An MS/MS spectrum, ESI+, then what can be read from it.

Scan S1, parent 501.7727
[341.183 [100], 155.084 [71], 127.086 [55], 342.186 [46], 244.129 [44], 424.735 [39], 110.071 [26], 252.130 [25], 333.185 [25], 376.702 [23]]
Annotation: Fragments with one fitting formula: 110.071 C5H8N3+. Commonly read as 110.071 (histidine immonium), though other structures fit. No confident formula. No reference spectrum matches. Retention time: 2.7 min.

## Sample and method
Species: Homo sapiens
Instrument: maXis
Sample: method: C18 reversed-phase, positive ESI, maXis qTOF; material: mouth rinse
Dataset: Cross Sectional CF Sputum Samples
